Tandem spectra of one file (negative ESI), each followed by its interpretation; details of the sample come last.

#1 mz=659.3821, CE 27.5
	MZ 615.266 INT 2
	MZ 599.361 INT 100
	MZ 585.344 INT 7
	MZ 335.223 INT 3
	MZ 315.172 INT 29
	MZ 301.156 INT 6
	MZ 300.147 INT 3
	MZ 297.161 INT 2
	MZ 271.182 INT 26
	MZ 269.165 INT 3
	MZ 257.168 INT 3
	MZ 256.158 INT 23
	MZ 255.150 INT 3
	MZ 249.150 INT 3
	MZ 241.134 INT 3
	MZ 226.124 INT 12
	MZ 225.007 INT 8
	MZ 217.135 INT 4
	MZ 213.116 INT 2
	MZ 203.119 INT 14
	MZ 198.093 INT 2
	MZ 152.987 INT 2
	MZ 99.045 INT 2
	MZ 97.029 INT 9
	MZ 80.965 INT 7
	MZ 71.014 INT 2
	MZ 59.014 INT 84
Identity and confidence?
Losses from the precursor: C2H4O2 to 599.361. Fragments with one fitting formula: 97.029 C5H5O2-, 59.014 C2H3O2-. No confident formula. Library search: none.

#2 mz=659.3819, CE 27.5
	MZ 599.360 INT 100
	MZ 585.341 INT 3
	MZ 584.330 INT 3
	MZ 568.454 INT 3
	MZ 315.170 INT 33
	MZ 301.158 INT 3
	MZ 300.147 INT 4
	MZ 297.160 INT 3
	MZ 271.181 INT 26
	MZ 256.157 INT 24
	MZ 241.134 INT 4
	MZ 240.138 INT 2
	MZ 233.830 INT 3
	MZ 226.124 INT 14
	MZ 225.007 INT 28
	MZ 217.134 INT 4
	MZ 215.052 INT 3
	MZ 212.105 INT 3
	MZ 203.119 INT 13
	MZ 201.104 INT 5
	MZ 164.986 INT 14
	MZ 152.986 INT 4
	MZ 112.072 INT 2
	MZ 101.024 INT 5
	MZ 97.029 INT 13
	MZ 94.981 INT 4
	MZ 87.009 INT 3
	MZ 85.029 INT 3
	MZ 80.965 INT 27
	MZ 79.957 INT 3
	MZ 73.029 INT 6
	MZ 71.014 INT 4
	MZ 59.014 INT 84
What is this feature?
Losses from the precursor: C2H4O2 to 599.360. Fragments with one fitting formula: 101.024 C4H5O3-, 97.029 C5H5O2-, 73.029 C3H5O2-, 59.014 C2H3O2-. No confident formula. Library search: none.

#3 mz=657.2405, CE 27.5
	MZ 597.220 INT 2
	MZ 567.208 INT 21 = C27H35O13- (loss of C3H6O3)
	MZ 435.166 INT 43 = C22H27O9-
	MZ 417.154 INT 5
	MZ 405.155 INT 62 = C21H25O8-
	MZ 375.144 INT 12
	MZ 357.134 INT 100 = C20H21O6-
	MZ 342.111 INT 83 = C19H18O6-•
	MZ 327.087 INT 31 = C18H15O6-
	MZ 312.063 INT 3
	MZ 223.098 INT 9 = C12H15O4-
	MZ 222.090 INT 3
	MZ 208.073 INT 12
	MZ 205.086 INT 3
	MZ 193.050 INT 2
	MZ 190.063 INT 6
	MZ 181.051 INT 72 = C9H9O4-
	MZ 166.027 INT 33 = C8H6O4-•
	MZ 59.014 INT 3
Which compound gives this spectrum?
Ion C30H41O16-, likely [M+CH3COO]- of C28H38O14; structure open. Likely class: Lignan glycosides. Confidence 0.79.
Structure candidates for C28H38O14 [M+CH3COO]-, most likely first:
COc1cc(C2OC(c3cc(OC)c(OC4OC(CO)C(O)C(O)C4O)c(OC)c3)C(CO)C2CO)cc(OC)c1O: 0.08
COc1cc(C2OCC(C(O)c3cc(OC)c(OC4OC(CO)C(O)C(O)C4O)c(OC)c3)C2CO)cc(OC)c1O (in silico): 0.08
other: 0.84

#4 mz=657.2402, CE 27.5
	MZ 435.166 INT 50 = C22H27O9-
	MZ 430.258 INT 2
	MZ 323.897 INT 2
	MZ 225.077 INT 68 = C11H13O5-
	MZ 210.054 INT 17 = C10H10O5-•
	MZ 209.082 INT 18 = C11H13O4-
	MZ 195.066 INT 100 = C10H11O4-
	MZ 194.059 INT 14 = C10H10O4-•
	MZ 180.043 INT 40 = C9H8O4-•
	MZ 179.035 INT 3
	MZ 176.048 INT 2
	MZ 165.055 INT 8 = C9H9O3-
	MZ 165.019 INT 11 = C8H5O4-
	MZ 121.066 INT 2
	MZ 89.024 INT 3
	MZ 87.008 INT 6 = C3H3O3-
	MZ 59.014 INT 56 = C2H3O2-
Best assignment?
[M+CH3COO]- of C28H38O14; a weak lead is COc1cc(C=CCO)cc(OC)c1OC(CO)C(O)c1cc(OC)c(OC2OC(CO)C(O)C(O)C2O)c(OC)c1 or something close to it. Confidence 0.52.
Structure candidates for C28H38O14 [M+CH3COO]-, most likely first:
COc1cc(C=CCO)cc(OC)c1OC(CO)C(O)c1cc(OC)c(OC2OC(CO)C(O)C(O)C2O)c(OC)c1: 0.19
other: 0.81

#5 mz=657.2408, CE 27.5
	MZ 579.074 INT 2
	MZ 435.166 INT 66 = C22H27O9-
	MZ 405.156 INT 38 = C21H25O8-
	MZ 375.146 INT 3
	MZ 357.134 INT 100 = C20H21O6-
	MZ 357.091 INT 4
	MZ 342.111 INT 81 = C19H18O6-•
	MZ 327.086 INT 26
	MZ 216.132 INT 2
	MZ 208.074 INT 3
	MZ 205.087 INT 3
	MZ 190.063 INT 3
	MZ 181.051 INT 47 = C9H9O4-
	MZ 166.027 INT 16 = C8H6O4-•
	MZ 161.880 INT 2
	MZ 111.878 INT 2
	MZ 111.142 INT 2
	MZ 105.945 INT 2
	MZ 85.029 INT 2
	MZ 59.014 INT 3
Annotation?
Ion C30H41O16-, likely [M+CH3COO]- of C28H38O14; structure open. Likely class: Lignan glycosides. Confidence 0.78.
Structure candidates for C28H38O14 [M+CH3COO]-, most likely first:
COc1cc(C2OC(c3cc(OC)c(OC4OC(CO)C(O)C(O)C4O)c(OC)c3)C(CO)C2CO)cc(OC)c1O: 0.08
COc1cc(C2OCC(C(O)c3cc(OC)c(OC4OC(CO)C(O)C(O)C4O)c(OC)c3)C2CO)cc(OC)c1O (in silico): 0.08
other: 0.84

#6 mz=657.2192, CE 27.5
	MZ 137.024 INT 100 = C7H5O3-
	MZ 93.034 INT 33 = C6H5O-
Which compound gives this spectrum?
Ion formula probably C33H37O14-. Confidence 0.81.

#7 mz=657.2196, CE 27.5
	MZ 657.216 INT 78 = C33H37O14- (precursor)
	MZ 639.209 INT 100 = C33H35O13- (loss of H2O)
	MZ 435.700 INT 14
	MZ 405.121 INT 22
	MZ 233.081 INT 23
	MZ 225.007 INT 28
	MZ 223.061 INT 47 = C11H11O5-
	MZ 218.058 INT 68 = C12H10O4-•
	MZ 208.037 INT 21
	MZ 207.066 INT 32 = C11H11O4-
	MZ 203.034 INT 34 = C11H7O4-
	MZ 193.016 INT 19 = C9H5O5-
	MZ 192.044 INT 15 = C10H8O4-•
	MZ 181.050 INT 67 = C9H9O4-
	MZ 166.027 INT 22 = C8H6O4-•
	MZ 96.960 INT 17
	MZ 80.965 INT 19
What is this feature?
Ion formula probably C33H37O14-. Confidence 0.64.

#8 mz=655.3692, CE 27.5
	MZ 141.017 INT 59
	MZ 59.014 INT 100 = C2H3O2-
Identity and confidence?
Ion formula probably C34H55O12-. Confidence 0.51.

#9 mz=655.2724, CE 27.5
	MZ 655.275 INT 3 = C30H43N2O14- (precursor)
	MZ 595.251 INT 74 = C28H39N2O12- (loss of C2H4O2)
	MZ 341.109 INT 4
	MZ 323.099 INT 32 = C12H19O10-
	MZ 271.145 INT 92 = C16H19N2O2-
	MZ 227.155 INT 85 = C15H19N2-
	MZ 184.113 INT 3
	MZ 179.056 INT 2
	MZ 173.108 INT 100 = C11H13N2-
	MZ 170.097 INT 10 = C12H12N-
	MZ 169.089 INT 4
	MZ 168.081 INT 2
	MZ 161.045 INT 2
	MZ 143.035 INT 2
	MZ 142.066 INT 11 = C10H8N-
	MZ 119.035 INT 7 = C4H7O4-
	MZ 113.024 INT 7 = C5H5O3-
	MZ 101.024 INT 20 = C4H5O3-
	MZ 97.029 INT 13 = C5H5O2-
	MZ 89.024 INT 12 = C3H5O3-
	MZ 87.009 INT 21 = C3H3O3-
	MZ 73.029 INT 2
	MZ 71.014 INT 8 = C3H3O2-
	MZ 59.014 INT 12 = C2H3O2-
What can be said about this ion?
Ion C30H43N2O14-, likely [M+CH3COO]- of C28H40N2O12; structure open. Confidence 0.74.

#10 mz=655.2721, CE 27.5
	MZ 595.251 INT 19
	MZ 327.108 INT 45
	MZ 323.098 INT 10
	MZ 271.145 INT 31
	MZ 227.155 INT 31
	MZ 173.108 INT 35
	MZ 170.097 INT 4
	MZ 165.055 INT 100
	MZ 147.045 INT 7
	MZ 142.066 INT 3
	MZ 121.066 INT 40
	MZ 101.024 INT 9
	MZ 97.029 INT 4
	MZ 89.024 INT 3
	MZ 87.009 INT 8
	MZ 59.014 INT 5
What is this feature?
Losses from the precursor: C2H4O2 to 595.251. Fragments with one fitting formula: 121.066 C8H9O-, 101.024 C4H5O3-, 87.009 C3H3O3-, 59.014 C2H3O2-. No confident formula. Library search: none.

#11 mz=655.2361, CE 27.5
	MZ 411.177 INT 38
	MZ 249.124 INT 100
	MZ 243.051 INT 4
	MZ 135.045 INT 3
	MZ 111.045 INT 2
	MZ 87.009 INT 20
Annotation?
Formula candidates: C29H39N2O15- 0.80. If right, neutral C29H40N2O15, [M-H]-. If C29H39N2O15-: peaks explained: 411.177 C19H27N2O8-, 249.124 C13H17N2O3-, 87.009 C3H3O3-. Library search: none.

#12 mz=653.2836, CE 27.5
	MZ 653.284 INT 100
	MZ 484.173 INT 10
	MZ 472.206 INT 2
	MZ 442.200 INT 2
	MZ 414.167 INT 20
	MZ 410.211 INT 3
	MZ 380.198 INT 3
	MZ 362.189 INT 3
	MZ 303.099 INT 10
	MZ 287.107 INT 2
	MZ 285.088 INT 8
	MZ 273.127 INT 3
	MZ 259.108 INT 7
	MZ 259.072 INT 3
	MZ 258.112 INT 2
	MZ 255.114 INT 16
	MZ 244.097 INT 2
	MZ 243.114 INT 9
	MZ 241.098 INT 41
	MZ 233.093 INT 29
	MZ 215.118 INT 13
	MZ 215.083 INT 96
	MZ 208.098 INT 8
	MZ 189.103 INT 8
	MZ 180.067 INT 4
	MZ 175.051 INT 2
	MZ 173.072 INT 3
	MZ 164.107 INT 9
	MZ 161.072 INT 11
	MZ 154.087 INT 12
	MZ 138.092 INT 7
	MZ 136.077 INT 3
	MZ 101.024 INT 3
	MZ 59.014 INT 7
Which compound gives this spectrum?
Fragments with one fitting formula: 138.092 C8H12NO-, 59.014 C2H3O2-. No confident formula. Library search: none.

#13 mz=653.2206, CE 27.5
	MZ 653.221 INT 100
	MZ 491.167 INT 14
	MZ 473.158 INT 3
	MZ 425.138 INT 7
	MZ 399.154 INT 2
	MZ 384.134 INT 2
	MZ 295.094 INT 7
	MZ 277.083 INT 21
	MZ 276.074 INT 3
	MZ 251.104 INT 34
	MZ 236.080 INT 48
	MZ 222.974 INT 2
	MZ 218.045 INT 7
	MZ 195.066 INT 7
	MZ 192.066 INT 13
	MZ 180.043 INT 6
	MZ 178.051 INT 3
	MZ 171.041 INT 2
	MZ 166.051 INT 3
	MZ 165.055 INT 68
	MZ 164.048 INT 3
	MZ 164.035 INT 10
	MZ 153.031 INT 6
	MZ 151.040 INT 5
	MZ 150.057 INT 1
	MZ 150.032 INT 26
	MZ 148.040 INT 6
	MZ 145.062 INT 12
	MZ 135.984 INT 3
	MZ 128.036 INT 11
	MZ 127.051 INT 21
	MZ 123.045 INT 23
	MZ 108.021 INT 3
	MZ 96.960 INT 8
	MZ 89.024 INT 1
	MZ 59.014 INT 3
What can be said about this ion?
Losses from the precursor: C6H10O5 to 491.167. Fragments with one fitting formula: 153.031 C6H5N2O3-, 151.040 C8H7O3-, 145.062 C5H9N2O3-, 128.036 C5H6NO3-, 127.051 C5H7N2O2-, 123.045 C7H7O2-. No confident formula. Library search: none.

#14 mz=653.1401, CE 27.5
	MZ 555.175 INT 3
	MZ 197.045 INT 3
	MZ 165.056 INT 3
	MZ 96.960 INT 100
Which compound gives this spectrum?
Reads as inorganic or metal-containing ion. Confidence 0.80.

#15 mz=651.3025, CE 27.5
	MZ 651.303 INT 100 = C33H47O13- (precursor)
	MZ 533.904 INT 3
	MZ 471.237 INT 14
	MZ 427.250 INT 5 = C26H35O5-
	MZ 341.087 INT 18
	MZ 340.080 INT 39 = C15H16O9-•
	MZ 329.827 INT 2
	MZ 326.396 INT 3
	MZ 311.223 INT 23 = C18H31O4-
	MZ 283.134 INT 3 = C18H19O3-
	MZ 228.993 INT 3
	MZ 179.035 INT 44 = C9H7O4-
	MZ 178.027 INT 44 = C9H6O4-•
	MZ 177.019 INT 48 = C9H5O4-
	MZ 162.033 INT 5
	MZ 161.024 INT 19 = C9H5O3-
	MZ 160.188 INT 3
	MZ 160.016 INT 5
	MZ 151.040 INT 3 = C8H7O3-
	MZ 142.907 INT 2
	MZ 139.040 INT 3 = C7H7O3-
	MZ 137.024 INT 19 = C7H5O3-
	MZ 135.045 INT 14 = C8H7O2-
	MZ 134.037 INT 43 = C8H6O2-•
	MZ 133.029 INT 54 = C8H5O2-
	MZ 121.029 INT 3 = C7H5O2-
Best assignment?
Ion formula probably C33H47O13-. Confidence 0.70.

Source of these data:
Study organism: Selaginella moellendorffii
Instrument: Q Exactive
Data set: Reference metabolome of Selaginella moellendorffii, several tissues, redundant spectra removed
